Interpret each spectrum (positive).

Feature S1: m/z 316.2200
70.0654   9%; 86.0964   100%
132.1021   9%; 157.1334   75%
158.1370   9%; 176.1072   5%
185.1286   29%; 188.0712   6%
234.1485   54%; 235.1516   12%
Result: Small ions: 86.0964 C5H12N+, 70.0654 C4H8N+. Commonly read as 86.0964 (leucine or isoleucine immonium), though other structures fit. RT 139 s.

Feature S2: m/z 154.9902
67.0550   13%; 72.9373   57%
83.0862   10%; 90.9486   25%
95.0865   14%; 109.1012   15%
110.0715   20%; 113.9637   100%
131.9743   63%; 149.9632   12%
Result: Likely inorganic or metal-containing ion. RT 140 s.

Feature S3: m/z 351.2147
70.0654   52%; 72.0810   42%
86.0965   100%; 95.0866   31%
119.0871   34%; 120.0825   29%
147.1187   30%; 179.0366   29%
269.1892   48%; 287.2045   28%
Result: Small ions: 86.0965 C5H12N+, 72.0810 C4H10N+, 70.0654 C4H8N+. Commonly read as 86.0965 (leucine or isoleucine immonium), 70.0654 (proline immonium), though other structures fit. RT 142 s.

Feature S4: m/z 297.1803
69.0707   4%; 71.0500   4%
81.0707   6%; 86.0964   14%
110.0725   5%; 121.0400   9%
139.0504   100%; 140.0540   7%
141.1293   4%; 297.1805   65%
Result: Best ion formula, uncertain: C15H25N2O4+. This scan alone may not settle the call. RT 143 s.

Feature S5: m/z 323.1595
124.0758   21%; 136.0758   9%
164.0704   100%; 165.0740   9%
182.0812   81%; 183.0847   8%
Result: Fragment formulas: 182.0812 C9H12NO3+, 164.0704 C9H10NO2+, 124.0758 C7H10NO+. Best ion formula, uncertain: C16H23N2O5+. RT 144 s.

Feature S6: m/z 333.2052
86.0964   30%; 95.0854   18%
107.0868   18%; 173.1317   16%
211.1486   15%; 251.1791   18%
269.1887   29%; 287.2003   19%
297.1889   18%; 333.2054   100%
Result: Losses from the precursor: CH2O2 to 287.2003, CH2O2 + H2O to 269.1887. Small ions: 95.0854 C7H11+, 86.0964 C5H12N+. Commonly read as 86.0964 (leucine or isoleucine immonium), though other structures fit. RT 144 s.

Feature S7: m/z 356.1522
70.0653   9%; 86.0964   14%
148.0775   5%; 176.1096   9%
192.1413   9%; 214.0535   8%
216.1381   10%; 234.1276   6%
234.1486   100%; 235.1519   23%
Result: Small ions: 86.0964 C5H12N+, 70.0653 C4H8N+. Tentative formulas, best first: C17H26NO5S+ 0.45. RT 145 s.

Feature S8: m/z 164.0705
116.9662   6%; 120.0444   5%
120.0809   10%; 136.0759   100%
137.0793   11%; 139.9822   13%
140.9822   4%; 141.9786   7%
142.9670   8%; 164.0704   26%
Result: Losses from the precursor: CO to 136.0759. Peaks explained: 136.0759 C8H10NO+, 120.0809 C8H10N+, 120.0444 C7H6NO+. Tentatively Tyrosine, NC(Cc1ccc(O)cc1)C(=O)O or a related isomer (C9H11NO3, [M+H-H2O]+). RT 146 s.
Ranked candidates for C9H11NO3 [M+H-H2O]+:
- Tyrosine, NC(Cc1ccc(O)cc1)C(=O)O, p=0.07
- 3-Hydroxyphenylalanine, NC(Cc1cccc(O)c1)C(=O)O, p=0.03
- other, p=0.90

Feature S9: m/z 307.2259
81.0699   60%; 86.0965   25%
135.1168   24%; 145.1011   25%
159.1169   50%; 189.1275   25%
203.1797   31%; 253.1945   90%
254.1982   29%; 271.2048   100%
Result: Losses from the precursor: 2 H2O to 271.2048, 3 H2O to 253.1945. Small ions: 159.1169 C12H15+, 145.1011 C11H13+, 135.1168 C10H15+, 86.0965 C5H12N+, 81.0699 C6H9+. Commonly read as 86.0965 (leucine or isoleucine immonium), though other structures fit. RT 149 s.

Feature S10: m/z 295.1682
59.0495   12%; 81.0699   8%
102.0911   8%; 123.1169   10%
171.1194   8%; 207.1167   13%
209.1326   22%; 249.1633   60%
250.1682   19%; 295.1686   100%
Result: Losses from the precursor: CH2O2 to 249.1633. Ion formula C20H23O2+; adduct and structure open. This scan alone may not settle the call. RT 149 s.
Ranked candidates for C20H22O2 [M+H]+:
- C=C(C)c1ccc2c(c1)CCC1C3=C(CCC21C)C(=O)OC3, p=0.20
- MF-EA-705alpha, C=CC=Cc1cc(C)ccc1C(C)=CC=CC=CCC(=O)O, p=0.04
- other, p=0.76

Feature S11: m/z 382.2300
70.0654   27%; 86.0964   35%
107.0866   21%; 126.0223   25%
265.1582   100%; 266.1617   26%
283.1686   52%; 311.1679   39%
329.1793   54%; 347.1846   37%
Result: Small ions: 86.0964 C5H12N+, 70.0654 C4H8N+. Commonly read as 86.0964 (leucine or isoleucine immonium), 70.0654 (proline immonium), though other structures fit. RT 150 s.

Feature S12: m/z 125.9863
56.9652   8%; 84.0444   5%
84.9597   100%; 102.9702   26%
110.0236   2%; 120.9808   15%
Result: Probably not a sample metabolite as such: calcium adduct ion, CaC3H4NO2+. RT 151 s.

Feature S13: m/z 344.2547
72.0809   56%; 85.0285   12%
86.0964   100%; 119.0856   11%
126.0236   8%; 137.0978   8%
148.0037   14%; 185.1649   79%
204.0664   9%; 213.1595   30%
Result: Peaks explained: 185.1649 C10H21N2O+, 86.0964 C5H12N+, 72.0809 C4H10N+. Tentatively Val-Leu-Ile, CCC(C)C(NC(=O)C(CC(C)C)NC(=O)C(N)C(C)C)C(=O)O or a related isomer (C17H33N3O4, [M+H]+). Likely class: Polypeptides. RT 151 s.
Ranked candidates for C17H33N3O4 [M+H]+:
- Val-Ile-Ile, CCC(C)C(NC(=O)C(NC(=O)C(N)C(C)C)C(C)CC)C(=O)O, p=0.06
- Val-Ile-Leu, CCC(C)C(NC(=O)C(N)C(C)C)C(=O)NC(CC(C)C)C(=O)O, p=0.04
- Val-Leu-Ile, CCC(C)C(NC(=O)C(CC(C)C)NC(=O)C(N)C(C)C)C(=O)O, p=0.03
- other, p=0.87

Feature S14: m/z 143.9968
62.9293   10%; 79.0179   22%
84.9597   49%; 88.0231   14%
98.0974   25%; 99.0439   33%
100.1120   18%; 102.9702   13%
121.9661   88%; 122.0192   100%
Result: Small ions: 79.0179 C5H3O+. RT 151 s.

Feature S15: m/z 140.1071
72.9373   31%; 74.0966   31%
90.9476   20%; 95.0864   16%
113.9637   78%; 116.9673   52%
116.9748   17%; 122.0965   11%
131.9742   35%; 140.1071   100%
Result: Losses from the precursor: H2O to 122.0965, CH3NO to 95.0864. Fragment formulas: 95.0864 C7H11+, 74.0966 C4H12N+. Best ion formula, uncertain: C8H14NO+. RT 152 s.

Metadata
Organism: Mus musculus
Instrument: Q Exactive
Preparation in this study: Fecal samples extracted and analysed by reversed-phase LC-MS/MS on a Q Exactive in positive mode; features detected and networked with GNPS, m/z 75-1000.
Material: feces
Medium: high-fat diet
Method: RPLC positive mode Q Exactive
Genotype: Ldlr knockout
Treatment: intermittent hypoxia and hypercapnia
Health: obstructive sleep apnea model
Time: age 12.5 weeks
Project: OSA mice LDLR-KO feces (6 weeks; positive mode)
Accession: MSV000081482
